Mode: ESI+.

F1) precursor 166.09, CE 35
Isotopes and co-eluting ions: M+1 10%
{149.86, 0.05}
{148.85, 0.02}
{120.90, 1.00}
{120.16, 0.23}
Ion formula probably C9H12NO2+. This spectrum alone may not be enough to confirm it. Elutes at 2.7 min.

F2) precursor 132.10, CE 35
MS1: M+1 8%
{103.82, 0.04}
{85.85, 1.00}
Ion formula probably C6H14NO2+. This spectrum alone may not be enough to confirm it. Elutes at 2.6 min.

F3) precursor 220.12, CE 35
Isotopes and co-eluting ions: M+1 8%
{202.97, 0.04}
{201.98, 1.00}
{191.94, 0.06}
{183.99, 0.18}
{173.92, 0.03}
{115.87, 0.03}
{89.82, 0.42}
Ion formula probably C9H18NO5+. This spectrum alone may not be enough to confirm it. Elutes at 3.5 min.

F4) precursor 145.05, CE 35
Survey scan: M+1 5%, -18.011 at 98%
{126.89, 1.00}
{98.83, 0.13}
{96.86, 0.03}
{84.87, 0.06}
Ion formula probably C6H9O4+. This spectrum alone may not be enough to confirm it. Elutes at 3.4 min.

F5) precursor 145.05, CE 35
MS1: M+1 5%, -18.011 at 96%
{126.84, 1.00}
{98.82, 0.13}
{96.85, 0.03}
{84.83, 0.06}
Ion formula probably C6H9O4+. This spectrum alone may not be enough to confirm it. Elutes at 3.2 min.

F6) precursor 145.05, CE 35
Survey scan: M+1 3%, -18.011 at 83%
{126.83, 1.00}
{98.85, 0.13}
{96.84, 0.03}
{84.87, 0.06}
Ion formula probably C6H9O4+. This spectrum alone may not be enough to confirm it. Elutes at 3.1 min.

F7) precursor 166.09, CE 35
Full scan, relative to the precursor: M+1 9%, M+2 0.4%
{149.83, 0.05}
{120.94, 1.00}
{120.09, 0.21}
Ion formula probably C9H12NO2+. This spectrum alone may not be enough to confirm it. Elutes at 2.7 min.

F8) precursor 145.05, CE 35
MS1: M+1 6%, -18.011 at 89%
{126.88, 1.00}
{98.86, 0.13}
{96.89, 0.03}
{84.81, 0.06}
Ion formula probably C6H9O4+. This spectrum alone may not be enough to confirm it. Elutes at 3.5 min.

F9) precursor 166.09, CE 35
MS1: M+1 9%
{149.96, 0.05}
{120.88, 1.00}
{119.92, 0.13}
Ion formula probably C9H12NO2+. This spectrum alone may not be enough to confirm it. Elutes at 2.4 min.

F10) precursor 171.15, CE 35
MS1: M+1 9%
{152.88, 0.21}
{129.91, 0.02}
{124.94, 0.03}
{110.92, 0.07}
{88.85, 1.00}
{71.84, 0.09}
Ion formula probably C9H19N2O+. This spectrum alone may not be enough to confirm it. Elutes at 3.5 min.

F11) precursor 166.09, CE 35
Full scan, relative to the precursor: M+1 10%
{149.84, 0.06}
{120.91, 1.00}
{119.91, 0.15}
Ion formula probably C9H12NO2+. This spectrum alone may not be enough to confirm it. Elutes at 2.7 min.

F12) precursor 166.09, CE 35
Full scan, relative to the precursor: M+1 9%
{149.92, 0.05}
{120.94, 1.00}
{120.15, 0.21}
Ion formula probably C9H12NO2+. This spectrum alone may not be enough to confirm it. Elutes at 2.4 min.

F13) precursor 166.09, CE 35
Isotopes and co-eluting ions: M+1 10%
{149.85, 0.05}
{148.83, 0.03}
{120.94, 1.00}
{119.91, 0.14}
Ion formula probably C9H12NO2+. This spectrum alone may not be enough to confirm it. Elutes at 2.8 min.

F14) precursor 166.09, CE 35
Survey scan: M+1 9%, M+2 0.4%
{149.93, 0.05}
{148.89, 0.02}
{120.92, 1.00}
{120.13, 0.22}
Ion formula probably C9H12NO2+. This spectrum alone may not be enough to confirm it. Elutes at 2.7 min.

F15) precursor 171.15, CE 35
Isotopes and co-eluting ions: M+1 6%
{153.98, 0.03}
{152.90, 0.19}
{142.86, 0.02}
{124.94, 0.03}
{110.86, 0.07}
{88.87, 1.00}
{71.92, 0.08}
Ion formula probably C9H19N2O+. This spectrum alone may not be enough to confirm it. Elutes at 3.3 min.

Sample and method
Species named by the depositors: Solanum lycopersicum
Mass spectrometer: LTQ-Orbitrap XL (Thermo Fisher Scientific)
Run details: tissue: fruit; organism: Solanum lycopersicum; isolate: KTP001; dev stage: stage 3 fruit
Title: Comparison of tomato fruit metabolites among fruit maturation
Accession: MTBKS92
